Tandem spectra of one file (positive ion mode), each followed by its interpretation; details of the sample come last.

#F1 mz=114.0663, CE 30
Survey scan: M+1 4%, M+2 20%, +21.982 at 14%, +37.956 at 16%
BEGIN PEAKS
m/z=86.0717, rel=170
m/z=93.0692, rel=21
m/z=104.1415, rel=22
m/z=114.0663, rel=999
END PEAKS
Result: Likely formula C4H7N3O ([M+H]+, ion C4H8N3O+). (p = 0.72). RT = 12.4 min.
Chance of each structure for C4H7N3O [M+H]+: Creatinine, CN1CC(=O)NC1=N: 27%; other: 73%

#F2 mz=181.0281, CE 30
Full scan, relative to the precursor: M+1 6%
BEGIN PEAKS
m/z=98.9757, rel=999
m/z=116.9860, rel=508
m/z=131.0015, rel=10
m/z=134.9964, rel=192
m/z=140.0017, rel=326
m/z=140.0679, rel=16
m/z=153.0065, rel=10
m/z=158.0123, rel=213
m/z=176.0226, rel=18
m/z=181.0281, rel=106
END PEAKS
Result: Reads as calcium adduct ion (CaC6H9N2O2+). (p = 0.89). RT = 12.4 min

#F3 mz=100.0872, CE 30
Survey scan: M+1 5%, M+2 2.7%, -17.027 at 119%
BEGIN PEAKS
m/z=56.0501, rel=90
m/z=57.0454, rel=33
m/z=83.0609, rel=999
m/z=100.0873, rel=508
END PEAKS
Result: Main product ions: 83.0609 C4H7N2+, 56.0501 C3H6N+. Likely formula C4H9N3 ([M+H]+, ion C4H10N3+). (p = 0.80). RT = 12.5 min

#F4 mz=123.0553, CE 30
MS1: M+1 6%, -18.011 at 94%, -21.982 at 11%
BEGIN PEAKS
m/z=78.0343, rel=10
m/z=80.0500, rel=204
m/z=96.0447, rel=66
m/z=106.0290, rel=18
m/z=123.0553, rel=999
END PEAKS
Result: Fragments: 106.0290 C6H4NO+, 96.0447 C5H6NO+, 80.0500 C5H6N+, 78.0343 C5H4N+. Tentatively Nicotinamide, NC(=O)c1cccnc1 (C6H6N2O, [M+H]+). (p = 0.65). RT = 12.5 min.
Chance of each structure for C6H6N2O [M+H]+: Nicotinamide, NC(=O)c1cccnc1: 65%; other: 35%

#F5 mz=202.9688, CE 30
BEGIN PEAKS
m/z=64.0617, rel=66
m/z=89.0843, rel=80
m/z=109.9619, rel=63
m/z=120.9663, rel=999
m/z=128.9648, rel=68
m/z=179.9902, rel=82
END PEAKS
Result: Reads as inorganic or metal-containing ion. (p = 0.65). RT = 12.5 min

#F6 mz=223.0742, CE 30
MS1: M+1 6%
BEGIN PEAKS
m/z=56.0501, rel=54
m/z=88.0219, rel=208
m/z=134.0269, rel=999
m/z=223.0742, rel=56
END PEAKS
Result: Peaks explained: 134.0269 C4H8NO2S+, 88.0219 C3H6NS+, 56.0501 C3H6N+. [M+H]+ of C7H14N2O4S, probably Cystathionine, NC(CCSCC(N)C(=O)O)C(=O)O. (p = 0.88). RT = 12.5 min.
Chance of each structure for C7H14N2O4S [M+H]+: Cystathionine, NC(CCSCC(N)C(=O)O)C(=O)O: 88%; other: 12%

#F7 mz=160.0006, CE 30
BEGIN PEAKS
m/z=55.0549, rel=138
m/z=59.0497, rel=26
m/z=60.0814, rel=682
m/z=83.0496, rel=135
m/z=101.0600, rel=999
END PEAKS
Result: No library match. Formula: undetermined. The spectrum may be mixed. RT = 12.5 min

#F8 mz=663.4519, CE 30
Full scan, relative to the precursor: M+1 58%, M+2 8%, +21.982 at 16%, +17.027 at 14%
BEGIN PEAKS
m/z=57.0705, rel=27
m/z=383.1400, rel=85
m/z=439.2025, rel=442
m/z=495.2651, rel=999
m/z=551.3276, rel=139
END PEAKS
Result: [M+H]+ of C42H63O4P; probably Tris(2,4-di-tert-butylphenyl)phosphate, CC(C)(C)c1ccc(OP(=O)(Oc2ccc(C(C)(C)C)cc2C(C)(C)C)Oc2ccc(C(C)(C)C)cc2C(C)(C)C)c(C(C)(C)C)c1 or a near isomer. Likely class: Organic phosphoric acids and derivatives. (p = 0.83). RT = 12.5 min.
Chance of each structure for C42H63O4P [M+H]+: Tris(2,4-di-tert-butylphenyl)phosphate, CC(C)(C)c1ccc(OP(=O)(Oc2ccc(C(C)(C)C)cc2C(C)(C)C)Oc2ccc(C(C)(C)C)cc2C(C)(C)C)c(C(C)(C)C)c1: 43%; tris(3,5-ditert-butylphenyl) phosphate, CC(C)(C)c1cc(OP(=O)(Oc2cc(C(C)(C)C)cc(C(C)(C)C)c2)Oc2cc(C(C)(C)C)cc(C(C)(C)C)c2)cc(C(C)(C)C)c1: 3%; other: 54%

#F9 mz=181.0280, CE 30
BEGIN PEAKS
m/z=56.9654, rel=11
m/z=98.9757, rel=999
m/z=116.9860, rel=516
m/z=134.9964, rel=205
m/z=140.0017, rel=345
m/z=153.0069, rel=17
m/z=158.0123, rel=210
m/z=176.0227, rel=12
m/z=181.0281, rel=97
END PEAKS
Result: Reads as calcium adduct ion (CaC6H9N2O2+). (p = 0.89). RT = 12.5 min

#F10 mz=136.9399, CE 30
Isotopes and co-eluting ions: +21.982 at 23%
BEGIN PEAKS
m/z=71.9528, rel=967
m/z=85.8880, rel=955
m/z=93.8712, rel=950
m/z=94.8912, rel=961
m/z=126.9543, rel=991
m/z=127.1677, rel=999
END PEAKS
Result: Reads as inorganic or metal-containing ion. (p = 0.65). RT = 12.5 min

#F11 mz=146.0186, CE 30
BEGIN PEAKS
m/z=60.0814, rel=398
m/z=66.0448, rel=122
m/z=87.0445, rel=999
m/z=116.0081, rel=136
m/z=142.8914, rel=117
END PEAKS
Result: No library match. Formula: undetermined. Mass differences fit CH2O to 116.0081. RT = 12.5 min

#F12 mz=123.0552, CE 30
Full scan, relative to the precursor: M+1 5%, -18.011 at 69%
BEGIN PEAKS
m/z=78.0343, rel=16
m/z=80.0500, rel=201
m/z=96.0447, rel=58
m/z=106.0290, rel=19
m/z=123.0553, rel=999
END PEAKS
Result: Tentatively Nicotinamide, NC(=O)c1cccnc1 (C6H6N2O, [M+H]+). Likely class: Pyridines and derivatives. (p = 0.65). RT = 12.5 min.
Chance of each structure for C6H6N2O [M+H]+: Nicotinamide, NC(=O)c1cccnc1: 65%; other: 35%

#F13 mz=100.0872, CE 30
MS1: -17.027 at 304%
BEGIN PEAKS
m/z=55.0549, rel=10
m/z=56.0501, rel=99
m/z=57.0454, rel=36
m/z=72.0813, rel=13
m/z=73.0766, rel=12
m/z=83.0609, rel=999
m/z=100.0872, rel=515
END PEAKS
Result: Likely formula C4H9N3 ([M+H]+, ion C4H10N3+). (p = 0.80). RT = 12.5 min

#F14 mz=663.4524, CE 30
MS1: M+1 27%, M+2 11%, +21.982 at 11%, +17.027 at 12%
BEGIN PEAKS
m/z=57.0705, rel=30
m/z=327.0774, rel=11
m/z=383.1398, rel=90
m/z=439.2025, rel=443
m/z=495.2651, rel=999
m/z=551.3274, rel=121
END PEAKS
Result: [M+H]+ of C42H63O4P; probably Tris(2,4-di-tert-butylphenyl)phosphate, CC(C)(C)c1ccc(OP(=O)(Oc2ccc(C(C)(C)C)cc2C(C)(C)C)Oc2ccc(C(C)(C)C)cc2C(C)(C)C)c(C(C)(C)C)c1 or a near isomer. Likely class: Organic phosphoric acids and derivatives. (p = 0.83). RT = 12.6 min.
Chance of each structure for C42H63O4P [M+H]+: Tris(2,4-di-tert-butylphenyl)phosphate, CC(C)(C)c1ccc(OP(=O)(Oc2ccc(C(C)(C)C)cc2C(C)(C)C)Oc2ccc(C(C)(C)C)cc2C(C)(C)C)c(C(C)(C)C)c1: 43%; tris(3,5-ditert-butylphenyl) phosphate, CC(C)(C)c1cc(OP(=O)(Oc2cc(C(C)(C)C)cc(C(C)(C)C)c2)Oc2cc(C(C)(C)C)cc(C(C)(C)C)c2)cc(C(C)(C)C)c1: 3%; other: 54%

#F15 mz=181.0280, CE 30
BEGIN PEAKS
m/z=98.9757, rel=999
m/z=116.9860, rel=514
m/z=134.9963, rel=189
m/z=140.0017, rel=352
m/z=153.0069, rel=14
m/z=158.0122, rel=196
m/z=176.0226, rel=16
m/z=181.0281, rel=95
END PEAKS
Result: Reads as calcium adduct ion (CaC6H9N2O2+). (p = 0.89). RT = 12.6 min

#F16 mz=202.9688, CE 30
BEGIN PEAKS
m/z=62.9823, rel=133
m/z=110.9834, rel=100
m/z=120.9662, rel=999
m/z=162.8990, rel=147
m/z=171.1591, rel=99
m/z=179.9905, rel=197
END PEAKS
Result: Reads as salt cluster ion (C2H6O6PNa2+). (p = 0.97). RT = 12.6 min

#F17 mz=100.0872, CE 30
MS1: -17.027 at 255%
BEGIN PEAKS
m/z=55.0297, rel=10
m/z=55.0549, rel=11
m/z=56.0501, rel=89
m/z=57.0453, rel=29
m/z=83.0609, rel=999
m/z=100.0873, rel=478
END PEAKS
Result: Peaks explained: 83.0609 C4H7N2+, 56.0501 C3H6N+. Likely formula C4H9N3 ([M+H]+, ion C4H10N3+). (p = 0.80). RT = 12.6 min

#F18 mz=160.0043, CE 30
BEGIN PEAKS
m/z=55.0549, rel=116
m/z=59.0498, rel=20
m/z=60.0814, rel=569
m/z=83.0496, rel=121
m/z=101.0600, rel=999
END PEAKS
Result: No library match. Formula: undetermined. The spectrum may be mixed. RT = 12.6 min

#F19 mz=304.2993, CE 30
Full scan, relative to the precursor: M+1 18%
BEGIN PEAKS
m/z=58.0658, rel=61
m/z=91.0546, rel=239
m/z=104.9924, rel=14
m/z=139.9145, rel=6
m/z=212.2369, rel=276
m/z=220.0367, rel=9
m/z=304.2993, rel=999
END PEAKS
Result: Main product ions: 212.2369 C14H30N+, 91.0546 C7H7+. Tentatively Benzododecinium, CCCCCCCCCCCC[N+](C)(C)Cc1ccccc1 or a related isomer (C21H38N, [M]+). Likely class: Benzene and substituted derivatives. (p = 0.52). RT = 12.6 min.
Chance of each structure for C21H38N [M]+: Benzododecinium, CCCCCCCCCCCC[N+](C)(C)Cc1ccccc1: 52%; other: 48%

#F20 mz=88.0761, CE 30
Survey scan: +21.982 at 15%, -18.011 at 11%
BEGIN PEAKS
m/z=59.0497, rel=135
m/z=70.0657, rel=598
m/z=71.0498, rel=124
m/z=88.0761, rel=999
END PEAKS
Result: Fragment formulas: 70.0657 C4H8N+, 59.0497 C3H7O+. Likely formula C4H9NO ([M+H]+, ion C4H10NO+). (p = 0.87). RT = 12.6 min.
Chance of each structure for C4H9NO [M+H]+: 3-aminobut-3-en-2-ol, C=C(N)C(C)O: 12%; 1-aminobut-3-en-1-ol, C=CCC(N)O: 4%; 2-methylazetidin-2-ol, CC1(O)CCN1: 4%; other: 80%

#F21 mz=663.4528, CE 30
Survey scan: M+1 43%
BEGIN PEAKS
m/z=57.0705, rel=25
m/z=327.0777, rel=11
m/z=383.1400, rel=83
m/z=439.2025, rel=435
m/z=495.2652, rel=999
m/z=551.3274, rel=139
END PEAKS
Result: Assigned ions: 495.2652 C30H40O4P+, 439.2025 C26H32O4P+. [M+H]+ of C42H63O4P; probably Tris(2,4-di-tert-butylphenyl)phosphate, CC(C)(C)c1ccc(OP(=O)(Oc2ccc(C(C)(C)C)cc2C(C)(C)C)Oc2ccc(C(C)(C)C)cc2C(C)(C)C)c(C(C)(C)C)c1 or a near isomer. Likely class: Organic phosphoric acids and derivatives. (p = 0.83). RT = 12.6 min.
Chance of each structure for C42H63O4P [M+H]+: Tris(2,4-di-tert-butylphenyl)phosphate, CC(C)(C)c1ccc(OP(=O)(Oc2ccc(C(C)(C)C)cc2C(C)(C)C)Oc2ccc(C(C)(C)C)cc2C(C)(C)C)c(C(C)(C)C)c1: 43%; tris(3,5-ditert-butylphenyl) phosphate, CC(C)(C)c1cc(OP(=O)(Oc2cc(C(C)(C)C)cc(C(C)(C)C)c2)Oc2cc(C(C)(C)C)cc(C(C)(C)C)c2)cc(C(C)(C)C)c1: 3%; other: 54%

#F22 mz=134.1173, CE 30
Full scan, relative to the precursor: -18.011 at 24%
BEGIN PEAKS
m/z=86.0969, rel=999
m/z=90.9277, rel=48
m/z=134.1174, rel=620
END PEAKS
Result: The ion is C6H16NO2+. This scan alone may not settle the call. (p = 0.98). RT = 12.6 min

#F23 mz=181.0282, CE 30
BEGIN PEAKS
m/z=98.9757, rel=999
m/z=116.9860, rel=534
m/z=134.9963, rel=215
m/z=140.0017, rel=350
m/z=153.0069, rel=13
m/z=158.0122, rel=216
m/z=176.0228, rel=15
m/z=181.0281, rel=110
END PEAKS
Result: Reads as calcium adduct ion (CaC6H9N2O2+). (p = 0.89). RT = 12.6 min

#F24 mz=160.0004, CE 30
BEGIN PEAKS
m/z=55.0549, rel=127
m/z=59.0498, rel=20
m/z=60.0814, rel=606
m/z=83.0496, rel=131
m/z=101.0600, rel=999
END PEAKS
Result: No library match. Formula: undetermined. The spectrum may be mixed. RT = 12.6 min

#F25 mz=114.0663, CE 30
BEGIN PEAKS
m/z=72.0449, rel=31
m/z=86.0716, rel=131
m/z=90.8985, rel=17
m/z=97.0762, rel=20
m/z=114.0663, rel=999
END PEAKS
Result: Likely formula C4H7N3O ([M+H]+, ion C4H8N3O+). (p = 0.81). RT = 12.7 min.
Chance of each structure for C4H7N3O [M+H]+: Creatinine, Cn1cc(O)nc1N: 24%; other: 76%

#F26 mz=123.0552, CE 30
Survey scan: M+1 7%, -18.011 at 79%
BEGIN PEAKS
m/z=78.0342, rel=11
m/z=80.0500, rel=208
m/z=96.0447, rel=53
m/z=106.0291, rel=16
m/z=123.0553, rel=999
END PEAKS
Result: Fragments: 106.0291 C6H4NO+, 96.0447 C5H6NO+, 80.0500 C5H6N+, 78.0342 C5H4N+. Tentatively Nicotinamide, NC(=O)c1cccnc1 (C6H6N2O, [M+H]+). Likely class: Pyridines and derivatives. (p = 0.65). RT = 12.7 min.
Chance of each structure for C6H6N2O [M+H]+: Nicotinamide, NC(=O)c1cccnc1: 65%; other: 35%

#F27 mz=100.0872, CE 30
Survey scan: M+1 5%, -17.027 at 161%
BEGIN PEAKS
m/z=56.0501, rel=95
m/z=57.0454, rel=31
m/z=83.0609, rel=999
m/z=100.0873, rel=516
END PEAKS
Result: Fragment formulas: 83.0609 C4H7N2+, 56.0501 C3H6N+. Likely formula C4H9N3 ([M+H]+, ion C4H10N3+). (p = 0.80). RT = 12.7 min

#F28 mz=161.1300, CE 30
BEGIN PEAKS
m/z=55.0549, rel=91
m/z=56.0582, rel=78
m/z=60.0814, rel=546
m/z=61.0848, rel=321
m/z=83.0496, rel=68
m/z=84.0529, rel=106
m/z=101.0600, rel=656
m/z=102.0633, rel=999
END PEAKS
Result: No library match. Formula: undetermined. Low-mass fragments fit 101.0600 C5H9O2+. The spectrum may be mixed. RT = 12.7 min

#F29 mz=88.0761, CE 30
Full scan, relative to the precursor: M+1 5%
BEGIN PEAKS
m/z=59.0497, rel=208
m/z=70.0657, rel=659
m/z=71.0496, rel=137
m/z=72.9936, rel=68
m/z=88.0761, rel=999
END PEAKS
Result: Peaks explained: 71.0496 C4H7O+, 70.0657 C4H8N+, 59.0497 C3H7O+. Likely formula C4H9NO ([M+H]+, ion C4H10NO+). (p = 0.86). RT = 12.7 min.
Chance of each structure for C4H9NO [M+H]+: 3-aminobut-3-en-2-ol, C=C(N)C(C)O: 12%; 1-aminobut-3-en-1-ol, C=CCC(N)O: 4%; 2-methylazetidin-2-ol, CC1(O)CCN1: 4%; other: 80%

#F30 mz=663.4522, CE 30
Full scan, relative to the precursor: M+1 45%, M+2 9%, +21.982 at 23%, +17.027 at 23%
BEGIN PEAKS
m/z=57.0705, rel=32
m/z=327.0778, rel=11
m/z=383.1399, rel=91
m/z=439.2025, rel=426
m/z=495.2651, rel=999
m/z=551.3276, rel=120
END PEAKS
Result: [M+H]+ of C42H63O4P; probably Tris(2,4-di-tert-butylphenyl)phosphate, CC(C)(C)c1ccc(OP(=O)(Oc2ccc(C(C)(C)C)cc2C(C)(C)C)Oc2ccc(C(C)(C)C)cc2C(C)(C)C)c(C(C)(C)C)c1 or a near isomer. Likely class: Organic phosphoric acids and derivatives. (p = 0.83). RT = 12.7 min.
Chance of each structure for C42H63O4P [M+H]+: Tris(2,4-di-tert-butylphenyl)phosphate, CC(C)(C)c1ccc(OP(=O)(Oc2ccc(C(C)(C)C)cc2C(C)(C)C)Oc2ccc(C(C)(C)C)cc2C(C)(C)C)c(C(C)(C)C)c1: 43%; tris(3,5-ditert-butylphenyl) phosphate, CC(C)(C)c1cc(OP(=O)(Oc2cc(C(C)(C)C)cc(C(C)(C)C)c2)Oc2cc(C(C)(C)C)cc(C(C)(C)C)c2)cc(C(C)(C)C)c1: 3%; other: 54%

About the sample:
Sample origin: Mus musculus
Instrument: Thermo Q Exactive HF-X Orbitrap
Study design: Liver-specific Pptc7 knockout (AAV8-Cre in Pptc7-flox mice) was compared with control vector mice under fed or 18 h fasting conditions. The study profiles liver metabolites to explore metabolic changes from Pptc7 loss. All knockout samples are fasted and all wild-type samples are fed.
Extract: acetonitrile/methanol/water 4/4/2
Material: Liver
Genotype: hepatic Pptc7 knockout
Method: HILIC positive mode
Treatment: fasting 18 h
Data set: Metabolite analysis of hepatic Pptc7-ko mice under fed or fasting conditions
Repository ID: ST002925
